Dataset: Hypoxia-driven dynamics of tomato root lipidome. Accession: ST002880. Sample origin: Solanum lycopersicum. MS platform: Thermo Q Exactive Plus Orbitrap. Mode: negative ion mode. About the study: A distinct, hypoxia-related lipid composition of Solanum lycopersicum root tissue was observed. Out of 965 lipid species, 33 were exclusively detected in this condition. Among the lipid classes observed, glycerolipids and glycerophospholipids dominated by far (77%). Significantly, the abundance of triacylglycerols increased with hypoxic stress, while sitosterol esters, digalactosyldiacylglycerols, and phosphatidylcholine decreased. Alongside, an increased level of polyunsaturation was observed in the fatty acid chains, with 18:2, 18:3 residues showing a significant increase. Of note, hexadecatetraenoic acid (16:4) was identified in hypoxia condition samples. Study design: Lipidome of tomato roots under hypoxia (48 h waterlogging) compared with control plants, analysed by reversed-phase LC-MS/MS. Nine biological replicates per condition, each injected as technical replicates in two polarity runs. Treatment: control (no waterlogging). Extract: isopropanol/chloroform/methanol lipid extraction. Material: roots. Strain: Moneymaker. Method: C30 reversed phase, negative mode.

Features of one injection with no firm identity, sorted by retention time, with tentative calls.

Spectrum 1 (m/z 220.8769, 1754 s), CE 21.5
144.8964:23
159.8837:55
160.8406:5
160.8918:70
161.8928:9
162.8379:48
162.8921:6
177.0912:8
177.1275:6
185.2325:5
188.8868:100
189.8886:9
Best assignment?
Likely inorganic or metal-containing ion. Estimated probability 0.80.

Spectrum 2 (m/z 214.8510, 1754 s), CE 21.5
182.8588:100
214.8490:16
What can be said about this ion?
Likely inorganic or metal-containing ion. A better scan would help confirm this. Estimated probability 0.78. The spectrum may be mixed.

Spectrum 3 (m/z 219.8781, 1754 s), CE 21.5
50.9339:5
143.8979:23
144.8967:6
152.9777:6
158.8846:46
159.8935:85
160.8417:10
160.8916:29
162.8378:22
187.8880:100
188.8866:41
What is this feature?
Likely inorganic or metal-containing ion. Estimated probability 0.80.

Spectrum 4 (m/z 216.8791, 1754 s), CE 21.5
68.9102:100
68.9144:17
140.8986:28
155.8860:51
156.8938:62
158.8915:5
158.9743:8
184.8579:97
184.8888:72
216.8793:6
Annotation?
Likely inorganic or metal-containing ion. Estimated probability 0.80.

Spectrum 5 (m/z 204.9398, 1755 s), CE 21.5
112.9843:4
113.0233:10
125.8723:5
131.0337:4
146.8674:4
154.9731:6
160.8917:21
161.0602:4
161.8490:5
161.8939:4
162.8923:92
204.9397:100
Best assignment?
Likely inorganic or metal-containing ion. A better scan would help confirm this. Estimated probability 0.78.

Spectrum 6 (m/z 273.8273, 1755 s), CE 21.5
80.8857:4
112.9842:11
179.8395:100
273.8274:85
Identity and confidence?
Likely inorganic or metal-containing ion. A better scan would help confirm this. Estimated probability 0.78.

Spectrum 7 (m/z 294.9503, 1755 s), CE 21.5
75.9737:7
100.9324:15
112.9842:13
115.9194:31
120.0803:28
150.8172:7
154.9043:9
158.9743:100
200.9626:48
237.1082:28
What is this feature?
Likely inorganic or metal-containing ion. Estimated probability 0.80.

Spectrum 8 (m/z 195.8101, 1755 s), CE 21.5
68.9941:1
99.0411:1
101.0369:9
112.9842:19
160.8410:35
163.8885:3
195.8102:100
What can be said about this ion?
Likely inorganic or metal-containing ion. Estimated probability 0.80.

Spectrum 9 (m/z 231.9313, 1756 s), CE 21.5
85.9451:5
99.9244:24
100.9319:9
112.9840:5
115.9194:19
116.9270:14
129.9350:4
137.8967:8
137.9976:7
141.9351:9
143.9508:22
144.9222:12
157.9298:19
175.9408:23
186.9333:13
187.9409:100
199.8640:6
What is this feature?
Likely inorganic or metal-containing ion. Estimated probability 0.80.

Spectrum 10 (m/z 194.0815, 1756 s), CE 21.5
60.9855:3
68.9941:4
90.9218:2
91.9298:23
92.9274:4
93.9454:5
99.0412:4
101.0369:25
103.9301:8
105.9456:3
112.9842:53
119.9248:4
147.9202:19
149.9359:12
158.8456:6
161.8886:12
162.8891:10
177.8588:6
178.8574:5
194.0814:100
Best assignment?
Likely inorganic or metal-containing ion. A better scan would help confirm this. Estimated probability 0.78. The spectrum may be mixed.

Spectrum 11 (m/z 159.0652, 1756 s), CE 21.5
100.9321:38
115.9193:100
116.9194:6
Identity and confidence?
Likely inorganic or metal-containing ion. Estimated probability 0.80. The spectrum may be mixed.

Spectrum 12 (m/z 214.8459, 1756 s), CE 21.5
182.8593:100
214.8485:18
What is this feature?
Likely inorganic or metal-containing ion. Estimated probability 0.80. The spectrum may be mixed.

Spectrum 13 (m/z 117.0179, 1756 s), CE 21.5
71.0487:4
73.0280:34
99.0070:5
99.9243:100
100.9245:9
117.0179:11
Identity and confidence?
Likely inorganic or metal-containing ion. Estimated probability 0.80. The spectrum may be mixed.

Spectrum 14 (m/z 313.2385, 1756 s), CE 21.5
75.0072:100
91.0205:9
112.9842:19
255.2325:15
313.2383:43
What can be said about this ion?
C18H33O4-; most likely C18H34O4 as [M-H]-. No structure assigned. Some main peaks are unassigned, so the spectrum may be mixed.

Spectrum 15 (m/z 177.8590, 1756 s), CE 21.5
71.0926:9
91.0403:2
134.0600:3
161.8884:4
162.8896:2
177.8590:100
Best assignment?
Likely inorganic or metal-containing ion. A better scan would help confirm this. Estimated probability 0.78.

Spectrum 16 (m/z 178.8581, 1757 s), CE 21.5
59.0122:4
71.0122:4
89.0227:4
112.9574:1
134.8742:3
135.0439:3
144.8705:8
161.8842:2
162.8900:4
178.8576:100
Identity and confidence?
Likely inorganic or metal-containing ion. A better scan would help confirm this. Estimated probability 0.78. The spectrum may be mixed.
